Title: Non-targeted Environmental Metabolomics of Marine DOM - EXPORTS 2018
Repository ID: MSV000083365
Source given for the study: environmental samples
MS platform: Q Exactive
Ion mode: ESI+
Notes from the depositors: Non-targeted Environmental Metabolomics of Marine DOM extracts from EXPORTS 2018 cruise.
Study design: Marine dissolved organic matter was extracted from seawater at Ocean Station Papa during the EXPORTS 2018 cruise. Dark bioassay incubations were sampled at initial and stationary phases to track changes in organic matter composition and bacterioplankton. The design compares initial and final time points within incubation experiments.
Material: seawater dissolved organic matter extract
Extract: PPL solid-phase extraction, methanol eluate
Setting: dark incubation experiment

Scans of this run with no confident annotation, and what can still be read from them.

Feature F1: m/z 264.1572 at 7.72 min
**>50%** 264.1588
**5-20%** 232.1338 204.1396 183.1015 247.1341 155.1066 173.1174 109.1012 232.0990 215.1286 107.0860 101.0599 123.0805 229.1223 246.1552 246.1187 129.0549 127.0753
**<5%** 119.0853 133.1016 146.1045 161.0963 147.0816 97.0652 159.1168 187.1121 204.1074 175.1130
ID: Fragments with one fitting formula: 173.1174 C9H17O3+, 155.1066 C9H15O2+, 129.0549 C6H9O3+, 127.0753 C7H11O2+, 109.1012 C8H13+, 107.0860 C8H11+, 101.0599 C5H9O2+, 97.0652 C6H9O+.

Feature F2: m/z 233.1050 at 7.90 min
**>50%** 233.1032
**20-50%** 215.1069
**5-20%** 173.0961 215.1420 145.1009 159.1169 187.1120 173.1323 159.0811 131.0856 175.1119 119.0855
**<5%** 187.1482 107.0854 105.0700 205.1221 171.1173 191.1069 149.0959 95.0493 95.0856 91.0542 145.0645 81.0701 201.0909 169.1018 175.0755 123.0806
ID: Fragments with one fitting formula: 169.1018 C13H13+, 159.1169 C12H15+, 131.0856 C10H11+, 107.0854 C8H11+, 105.0700 C8H9+, 95.0856 C7H11+, 95.0493 C6H7O+, 91.0542 C7H7+, 81.0701 C6H9+.

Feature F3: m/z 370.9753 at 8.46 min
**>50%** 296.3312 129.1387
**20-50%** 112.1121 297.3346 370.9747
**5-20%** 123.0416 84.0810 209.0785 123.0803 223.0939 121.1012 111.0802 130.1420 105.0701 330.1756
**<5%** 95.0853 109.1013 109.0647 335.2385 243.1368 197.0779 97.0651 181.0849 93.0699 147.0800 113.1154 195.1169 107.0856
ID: Fragments with one fitting formula: 129.1387 C7H17N2+, 121.1012 C9H13+, 112.1121 C7H14N+, 111.0802 C7H11O+, 105.0701 C8H9+, 84.0810 C5H10N+.

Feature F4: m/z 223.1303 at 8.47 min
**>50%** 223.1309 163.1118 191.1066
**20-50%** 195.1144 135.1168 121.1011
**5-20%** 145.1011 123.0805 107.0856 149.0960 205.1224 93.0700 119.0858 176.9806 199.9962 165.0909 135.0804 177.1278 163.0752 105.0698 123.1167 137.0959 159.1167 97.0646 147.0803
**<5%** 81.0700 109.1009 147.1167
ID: Likely formula C11H20O3 ([M+Na]+, ion C11H20NaO3+). Another ion of the same compound would help confirm this. Estimated probability 0.86.
Assigned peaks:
- 223.1309: C11H20NaO3+ precursor
- 163.1118: C11H15O+ (H5NaO2 lost)
- 149.0960: C10H13O+ (CH7NaO2 lost)
- 147.1167: C11H15+ (H5NaO3 lost)
- 145.1011: C11H13+ (H7NaO3 lost)
- 137.0959: C9H13O+ (C2H7NaO2 lost)
- 135.1168: C10H15+ (CH5NaO3 lost)
- 135.0804: C9H11O+ (C2H9NaO2 lost)
- 123.1167: C9H15+
- 121.1011: C9H13+
- 119.0858: C9H11+
- 109.1009: C8H13+
- 107.0856: C8H11+
- 105.0698: C8H9+
- 97.0646: C6H9O+
- 93.0700: C7H9+
- 81.0700: C6H9+

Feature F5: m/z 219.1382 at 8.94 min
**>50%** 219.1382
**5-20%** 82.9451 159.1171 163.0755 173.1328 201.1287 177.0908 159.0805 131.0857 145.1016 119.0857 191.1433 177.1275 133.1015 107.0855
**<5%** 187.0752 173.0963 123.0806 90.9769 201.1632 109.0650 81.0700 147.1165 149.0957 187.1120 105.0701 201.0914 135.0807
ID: The ion is C14H19O2+. Estimated probability 1.00.
Assigned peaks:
- 219.1382: C14H19O2+ precursor
- 191.1433: C13H19O+ (CO lost)
- 187.1120: C13H15O+ (CH4O lost)
- 177.1275: C12H17O+ (C2H2O lost)
- 177.0908: C11H13O2+ (C3H6 lost)
- 173.1328: C13H17+ (CH2O2 lost)
- 173.0963: C12H13O+ (C2H6O lost)
- 163.0755: C10H11O2+ (C4H8 lost)
- 159.1171: C12H15+ (C2H4O2 lost)
- 159.0805: C11H11O+ (C3H8O lost)
- 149.0957: C10H13O+ (C4H6O lost)
- 147.1165: C11H15+ (C3H4O2 lost)
- 145.1016: C11H13+ (C3H6O2 lost)
- 135.0807: C9H11O+ (C5H8O lost)
- 133.1015: C10H13+ (C4H6O2 lost)
- 131.0857: C10H11+ (C4H8O2 lost)
- 119.0857: C9H11+
- 109.0650: C7H9O+
- 107.0855: C8H11+
- 105.0701: C8H9+
- 81.0700: C6H9+

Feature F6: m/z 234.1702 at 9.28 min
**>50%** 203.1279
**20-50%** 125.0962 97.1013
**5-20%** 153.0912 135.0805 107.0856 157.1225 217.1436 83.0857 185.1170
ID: [M+NH4]+ of C11H20O4; best candidate, uncertain: Dimethyl azelate, COC(=O)CCCCCCCC(=O)OC. Estimated probability 0.52.
Chance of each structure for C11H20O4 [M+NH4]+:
- Dimethyl azelate, COC(=O)CCCCCCCC(=O)OC (0.52)
- 10-Methoxy-10-oxodecanoic acid, COC(=O)CCCCCCCCC(=O)O (0.06)
- other (0.42)
Assigned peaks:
- 217.1436: C11H21O4+ (NH3 lost)
- 203.1279: C10H19O4+ (CH5N lost)
- 185.1170: C10H17O3+ (CH7NO lost)
- 157.1225: C9H17O2+ (C2H7NO2 lost)
- 153.0912: C9H13O2+ (C2H11NO2 lost)
- 135.0805: C9H11O+ (C2H13NO3 lost)
- 125.0962: C8H13O+
- 107.0856: C8H11+
- 97.1013: C7H13+
- 83.0857: C6H11+

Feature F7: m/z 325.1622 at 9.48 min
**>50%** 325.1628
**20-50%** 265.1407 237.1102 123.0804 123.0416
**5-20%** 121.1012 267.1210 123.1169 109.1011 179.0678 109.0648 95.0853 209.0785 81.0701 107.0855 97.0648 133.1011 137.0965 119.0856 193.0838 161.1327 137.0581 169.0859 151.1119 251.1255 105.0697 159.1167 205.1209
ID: Tentative composition C15H26NaO6+. Estimated probability 0.81.
Assigned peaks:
- 325.1628: C15H26NaO6+ precursor
- 267.1210: C12H20NaO5+ (C3H6O lost)
- 265.1407: C13H22NaO4+ (C2H4O2 lost)
- 251.1255: C12H20NaO4+ (C3H6O2 lost)
- 237.1102: C11H18NaO4+ (C4H8O2 lost)
- 209.0785: C9H14NaO4+
- 205.1209: C11H18NaO2+
- 193.0838: C9H14NaO3+
- 179.0678: C8H12NaO3+
- 169.0859: C9H13O3+
- 161.1327: C12H17+
- 159.1167: C12H15+
- 151.1119: C10H15O+
- 137.0965: C9H13O+
- 137.0581: C6H10NaO2+
- 133.1011: C10H13+
- 123.1169: C9H15+
- 123.0416: C5H8NaO2+
- 121.1012: C9H13+
- 119.0856: C9H11+
- 109.1011: C8H13+
- 109.0648: C7H9O+
- 107.0855: C8H11+
- 105.0697: C8H9+
- 97.0648: C6H9O+
- 95.0853: C7H11+
- 81.0701: C6H9+

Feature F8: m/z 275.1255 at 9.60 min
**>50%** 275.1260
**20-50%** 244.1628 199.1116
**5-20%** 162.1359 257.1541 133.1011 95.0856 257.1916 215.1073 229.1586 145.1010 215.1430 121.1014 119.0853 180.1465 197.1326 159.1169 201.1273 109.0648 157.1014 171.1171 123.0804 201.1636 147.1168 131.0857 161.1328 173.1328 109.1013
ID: Likely formula C14H20O4 ([M+Na]+, ion C14H20NaO4+). Another ion of the same compound would help confirm this. Estimated probability 0.84.
Assigned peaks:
- 275.1260: C14H20NaO4+ precursor
- 215.1073: C14H15O2+ (H5NaO2 lost)
- 201.1273: C14H17O+ (H3NaO3 lost)
- 199.1116: C14H15O+ (H5NaO3 lost)
- 173.1328: C13H17+
- 171.1171: C13H15+
- 161.1328: C12H17+
- 159.1169: C12H15+
- 157.1014: C12H13+
- 147.1168: C11H15+
- 145.1010: C11H13+
- 133.1011: C10H13+
- 131.0857: C10H11+
- 121.1014: C9H13+
- 119.0853: C9H11+
- 109.1013: C8H13+
- 109.0648: C7H9O+
- 95.0856: C7H11+

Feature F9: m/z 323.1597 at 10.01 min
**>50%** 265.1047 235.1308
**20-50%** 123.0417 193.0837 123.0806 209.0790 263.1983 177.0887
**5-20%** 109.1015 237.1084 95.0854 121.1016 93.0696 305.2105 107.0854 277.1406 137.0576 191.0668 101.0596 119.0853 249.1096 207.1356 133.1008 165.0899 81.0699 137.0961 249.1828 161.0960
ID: Fragments with one fitting formula: 137.0961 C9H13O+, 133.1008 C10H13+, 121.1016 C9H13+, 119.0853 C9H11+, 109.1015 C8H13+, 107.0854 C8H11+, 101.0596 C5H9O2+, 95.0854 C7H11+, 93.0696 C7H9+, 81.0699 C6H9+.

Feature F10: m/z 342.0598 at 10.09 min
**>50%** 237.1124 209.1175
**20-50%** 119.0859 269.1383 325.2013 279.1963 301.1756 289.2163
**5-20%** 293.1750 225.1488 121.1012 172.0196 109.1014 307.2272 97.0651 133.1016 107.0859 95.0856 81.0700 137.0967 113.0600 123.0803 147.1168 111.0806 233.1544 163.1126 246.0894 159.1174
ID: Formula candidates: C11H21NO5PS2+, score 0.13. Fragments with one fitting formula: 133.1016 C10H13+, 121.1012 C9H13+, 119.0859 C9H11+, 113.0600 C6H9O2+, 111.0806 C7H11O+, 109.1014 C8H13+, 107.0859 C8H11+, 97.0651 C6H9O+, 95.0856 C7H11+, 81.0700 C6H9+.

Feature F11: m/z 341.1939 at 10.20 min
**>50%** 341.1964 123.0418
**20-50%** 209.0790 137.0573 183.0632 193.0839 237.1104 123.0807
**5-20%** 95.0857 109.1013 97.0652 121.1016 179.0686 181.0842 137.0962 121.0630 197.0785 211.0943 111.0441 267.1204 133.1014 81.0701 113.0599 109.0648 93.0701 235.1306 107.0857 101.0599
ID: Formula candidates: C16H30NaO6+, score 0.10. Fragments with one fitting formula: 137.0962 C9H13O+, 133.1014 C10H13+, 121.1016 C9H13+, 113.0599 C6H9O2+, 111.0441 C6H7O2+, 109.1013 C8H13+, 109.0648 C7H9O+, 107.0857 C8H11+, 101.0599 C5H9O2+, 97.0652 C6H9O+, 95.0857 C7H11+, 93.0701 C7H9+, 81.0701 C6H9+.

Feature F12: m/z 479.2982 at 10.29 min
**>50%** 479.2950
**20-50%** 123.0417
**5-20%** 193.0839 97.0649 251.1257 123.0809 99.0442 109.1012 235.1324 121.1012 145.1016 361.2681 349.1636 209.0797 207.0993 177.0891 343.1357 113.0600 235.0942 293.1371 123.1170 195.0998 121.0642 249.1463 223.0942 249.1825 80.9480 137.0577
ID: Fragments with one fitting formula: 145.1016 C11H13+, 123.1170 C9H15+, 121.1012 C9H13+, 113.0600 C6H9O2+, 109.1012 C8H13+, 99.0442 C5H7O2+, 97.0649 C6H9O+.

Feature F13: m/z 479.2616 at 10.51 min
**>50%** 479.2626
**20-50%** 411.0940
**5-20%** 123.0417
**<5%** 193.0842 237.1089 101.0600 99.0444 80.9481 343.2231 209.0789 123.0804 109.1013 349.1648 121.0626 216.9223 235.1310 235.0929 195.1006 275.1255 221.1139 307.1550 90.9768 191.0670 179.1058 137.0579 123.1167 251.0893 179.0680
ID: Tentative composition C24H40NaO8+. Estimated probability 0.81.
Assigned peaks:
- 479.2626: C24H40NaO8+ precursor
- 307.1550: C17H23O5+
- 275.1255: C14H20NaO4+
- 251.0893: C11H16NaO5+
- 237.1089: C11H18NaO4+
- 235.1310: C12H20NaO3+
- 209.0789: C9H14NaO4+
- 193.0842: C9H14NaO3+
- 179.1058: C11H15O2+
- 179.0680: C8H12NaO3+
- 137.0579: C6H10NaO2+
- 123.1167: C9H15+
- 123.0417: C5H8NaO2+
- 121.0626: C6H10NaO+
- 109.1013: C8H13+
- 101.0600: C5H9O2+
- 99.0444: C5H7O2+

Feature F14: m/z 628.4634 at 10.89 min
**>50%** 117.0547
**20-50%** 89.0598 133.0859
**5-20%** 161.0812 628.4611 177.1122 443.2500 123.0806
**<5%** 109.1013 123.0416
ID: Tentatively CCCCCCCCCCCCOCCOCCOCCOCCOCCOCCOCCOCCOCC(=O)OC or a related isomer (C31H62O11, [M+NH4]+). Likely class: Carboxylic acids and derivatives. Estimated probability 0.64.
Chance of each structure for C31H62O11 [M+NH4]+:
- CCCCCCCCCCCCOCCOCCOCCOCCOCCOCCOCCOCCOCC(=O)OC (0.64)
- other (0.36)
Assigned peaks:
- 628.4611: C31H66NO11+ precursor
- 443.2500: C19H39O11+
- 177.1122: C8H17O4+
- 161.0812: C7H13O4+
- 133.0859: C6H13O3+
- 117.0547: C5H9O3+
- 109.1013: C8H13+
- 89.0598: C4H9O2+

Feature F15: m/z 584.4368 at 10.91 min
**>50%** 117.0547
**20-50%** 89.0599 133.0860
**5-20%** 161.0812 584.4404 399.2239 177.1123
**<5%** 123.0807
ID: Tentatively CCCCCCCCCCCCOCCOCCOCCOCCOCCOCCOCCOCC(=O)OC or a related isomer (C29H58O10, [M+NH4]+). Likely class: Carboxylic acids and derivatives. Estimated probability 0.60.
Chance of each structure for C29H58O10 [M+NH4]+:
- CCCCCCCCCCCCOCCOCCOCCOCCOCCOCCOCCOCC(=O)OC (0.60)
- other (0.40)
Assigned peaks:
- 584.4404: C29H62NO10+ precursor
- 399.2239: C17H35O10+
- 177.1123: C8H17O4+
- 161.0812: C7H13O4+
- 133.0860: C6H13O3+
- 117.0547: C5H9O3+
- 89.0599: C4H9O2+
